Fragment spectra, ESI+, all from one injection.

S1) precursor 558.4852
strong (>30%): 88.0394 [C3H6NO2+] 144.1019 [C7H14NO2+]
medium (5-30%): 67.0547 [C5H7+] 81.0699 [C6H9+] 95.0854 [C7H11+] 98.0964 [C6H12N+] 109.1013 [C8H13+] 116.1070 [C6H14NO+] 121.1007
weak (<5%): 55.0548 69.0701 83.0857 91.9277 97.0649 97.1013 105.0700 107.0857 119.0856 131.0849 133.1013 135.1172 447.3499
Assignment: Tentative composition C34H65NNaO3+. Another ion of the same compound would help confirm this. (p = 0.90). Observed at 9.3 min.

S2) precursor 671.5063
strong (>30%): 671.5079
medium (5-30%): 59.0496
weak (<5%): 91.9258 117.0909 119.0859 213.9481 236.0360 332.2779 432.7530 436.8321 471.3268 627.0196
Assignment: Small ions: 119.0859 C9H11+, 59.0496 C3H7O+. No confident formula. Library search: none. Observed at 9.3 min.

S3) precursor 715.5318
strong (>30%): 715.5364 [C38H76NaO10+ precursor]
medium (5-30%): 59.0495 [C3H7O+] 81.0701 [C6H9+] 95.0858 [C7H11+] 109.1010 [C8H13+] 264.2672 329.1623 518.4964
weak (<5%): 57.0704 [C4H9+] 91.9272 176.7944 671.7038
Assignment: C38H76NaO10+; most likely C38H76O10 as [M+Na]+. No structure assigned. Another ion of the same compound would help confirm this. (p = 0.71). Observed at 9.3 min.

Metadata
Species: Homo sapiens
Acquired on: Q Exactive
Study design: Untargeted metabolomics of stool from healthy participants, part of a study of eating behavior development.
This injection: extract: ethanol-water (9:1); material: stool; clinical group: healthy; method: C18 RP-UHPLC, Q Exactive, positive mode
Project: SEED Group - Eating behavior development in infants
Keywords: Metabolomics
